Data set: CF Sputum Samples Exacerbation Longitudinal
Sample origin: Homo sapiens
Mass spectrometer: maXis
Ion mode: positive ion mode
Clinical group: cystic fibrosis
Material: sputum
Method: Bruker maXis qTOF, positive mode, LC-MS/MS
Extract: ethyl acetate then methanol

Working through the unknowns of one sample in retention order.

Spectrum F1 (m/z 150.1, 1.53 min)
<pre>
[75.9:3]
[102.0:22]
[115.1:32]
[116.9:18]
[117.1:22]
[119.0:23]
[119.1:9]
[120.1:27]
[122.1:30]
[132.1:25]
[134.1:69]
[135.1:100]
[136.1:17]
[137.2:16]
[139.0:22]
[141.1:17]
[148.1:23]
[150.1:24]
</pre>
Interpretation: Best ion formula, uncertain: C10H16N+.

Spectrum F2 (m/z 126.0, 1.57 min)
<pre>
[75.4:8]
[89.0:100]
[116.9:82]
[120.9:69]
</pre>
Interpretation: Likely inorganic or metal-containing ion. Estimated probability 0.80.

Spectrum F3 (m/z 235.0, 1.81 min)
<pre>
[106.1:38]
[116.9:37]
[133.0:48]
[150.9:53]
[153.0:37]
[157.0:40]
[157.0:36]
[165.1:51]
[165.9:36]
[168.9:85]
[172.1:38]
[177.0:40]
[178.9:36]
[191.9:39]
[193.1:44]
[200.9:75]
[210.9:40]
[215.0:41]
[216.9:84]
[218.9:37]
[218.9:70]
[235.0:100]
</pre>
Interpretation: Likely inorganic or metal-containing ion. Estimated probability 0.65.

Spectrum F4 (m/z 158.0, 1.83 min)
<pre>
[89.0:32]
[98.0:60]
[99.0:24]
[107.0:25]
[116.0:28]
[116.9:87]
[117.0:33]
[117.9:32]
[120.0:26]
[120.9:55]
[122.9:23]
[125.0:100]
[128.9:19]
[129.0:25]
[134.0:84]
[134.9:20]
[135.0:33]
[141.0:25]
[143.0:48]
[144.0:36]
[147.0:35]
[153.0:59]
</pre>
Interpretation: Likely inorganic or metal-containing ion. Estimated probability 0.65.

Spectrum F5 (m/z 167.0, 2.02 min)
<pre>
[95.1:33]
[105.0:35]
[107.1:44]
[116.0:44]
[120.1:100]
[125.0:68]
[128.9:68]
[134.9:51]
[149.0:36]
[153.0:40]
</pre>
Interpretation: Likely inorganic or metal-containing ion. Estimated probability 0.65.

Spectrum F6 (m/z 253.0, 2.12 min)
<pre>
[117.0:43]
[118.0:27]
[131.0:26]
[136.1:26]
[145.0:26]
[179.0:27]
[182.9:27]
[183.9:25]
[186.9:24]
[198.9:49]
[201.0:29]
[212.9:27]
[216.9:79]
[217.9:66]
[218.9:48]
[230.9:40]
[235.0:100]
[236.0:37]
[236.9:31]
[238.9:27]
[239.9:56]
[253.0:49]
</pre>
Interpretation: Likely inorganic or metal-containing ion. Estimated probability 0.65.

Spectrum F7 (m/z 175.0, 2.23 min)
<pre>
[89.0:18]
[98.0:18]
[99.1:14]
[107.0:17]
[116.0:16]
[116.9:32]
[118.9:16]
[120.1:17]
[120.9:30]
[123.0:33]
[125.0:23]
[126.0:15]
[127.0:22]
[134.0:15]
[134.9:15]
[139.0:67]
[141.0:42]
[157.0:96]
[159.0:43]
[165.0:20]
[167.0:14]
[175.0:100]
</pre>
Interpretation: Likely inorganic or metal-containing ion. Estimated probability 0.65.

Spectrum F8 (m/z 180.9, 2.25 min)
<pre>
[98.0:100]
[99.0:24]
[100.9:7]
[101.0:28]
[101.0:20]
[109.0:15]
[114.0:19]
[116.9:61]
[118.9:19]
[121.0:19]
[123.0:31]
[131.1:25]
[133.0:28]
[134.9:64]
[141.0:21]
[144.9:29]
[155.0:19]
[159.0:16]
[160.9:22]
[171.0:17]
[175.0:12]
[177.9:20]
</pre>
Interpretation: Likely inorganic or metal-containing ion. Estimated probability 0.65.

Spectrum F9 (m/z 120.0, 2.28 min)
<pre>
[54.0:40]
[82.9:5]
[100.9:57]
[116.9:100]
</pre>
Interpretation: Likely inorganic or metal-containing ion. Estimated probability 0.65.

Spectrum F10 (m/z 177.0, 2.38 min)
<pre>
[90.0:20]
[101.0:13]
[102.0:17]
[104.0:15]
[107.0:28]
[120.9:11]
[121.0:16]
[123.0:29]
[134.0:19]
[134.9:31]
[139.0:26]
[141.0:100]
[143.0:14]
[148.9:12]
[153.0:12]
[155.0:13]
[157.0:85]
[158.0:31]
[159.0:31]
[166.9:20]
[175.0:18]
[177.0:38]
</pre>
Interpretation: Likely inorganic or metal-containing ion. Estimated probability 0.65.

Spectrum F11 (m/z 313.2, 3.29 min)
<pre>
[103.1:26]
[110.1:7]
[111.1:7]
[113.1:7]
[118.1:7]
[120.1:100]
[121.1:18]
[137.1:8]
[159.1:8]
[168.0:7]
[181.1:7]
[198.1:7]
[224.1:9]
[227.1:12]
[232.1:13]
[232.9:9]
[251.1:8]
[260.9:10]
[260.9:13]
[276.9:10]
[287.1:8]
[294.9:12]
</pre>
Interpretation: Best ion formula, uncertain: C18H21N2O3+.

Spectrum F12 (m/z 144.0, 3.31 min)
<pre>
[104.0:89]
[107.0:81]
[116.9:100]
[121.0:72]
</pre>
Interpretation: Likely inorganic or metal-containing ion. Estimated probability 0.65.

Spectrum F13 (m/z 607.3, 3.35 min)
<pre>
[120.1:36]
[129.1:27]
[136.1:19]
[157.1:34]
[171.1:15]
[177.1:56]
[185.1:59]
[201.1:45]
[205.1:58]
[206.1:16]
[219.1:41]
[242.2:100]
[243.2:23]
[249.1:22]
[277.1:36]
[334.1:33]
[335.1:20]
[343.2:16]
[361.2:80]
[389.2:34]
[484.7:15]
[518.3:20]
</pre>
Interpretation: Ion C28H43N6O9+, likely [M+H]+ of C28H42N6O9; structure open. Estimated probability 0.76.
Possible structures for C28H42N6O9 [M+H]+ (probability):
- CC(C)CC(NC(=O)C(C)N)C(=O)NCC(=O)NC(Cc1ccccc1)C(=O)NC(CCC(=O)O)C(=O)NC(C)C(=O)O (in silico), p=11%
- something else, p=89%

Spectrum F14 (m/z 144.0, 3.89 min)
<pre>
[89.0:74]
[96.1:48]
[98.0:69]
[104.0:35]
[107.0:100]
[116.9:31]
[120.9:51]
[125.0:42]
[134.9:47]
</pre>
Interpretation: Likely inorganic or metal-containing ion. A better scan would help confirm this. Estimated probability 0.58.

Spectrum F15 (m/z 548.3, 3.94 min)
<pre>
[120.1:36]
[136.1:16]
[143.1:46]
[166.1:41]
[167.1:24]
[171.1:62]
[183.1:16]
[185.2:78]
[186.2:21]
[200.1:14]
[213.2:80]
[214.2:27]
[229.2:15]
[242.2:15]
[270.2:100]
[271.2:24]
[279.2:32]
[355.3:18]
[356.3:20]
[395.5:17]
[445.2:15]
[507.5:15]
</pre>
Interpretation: Ion C28H46N5O6+, likely [M+H]+ of C28H45N5O6; structure open. Estimated probability 0.93.
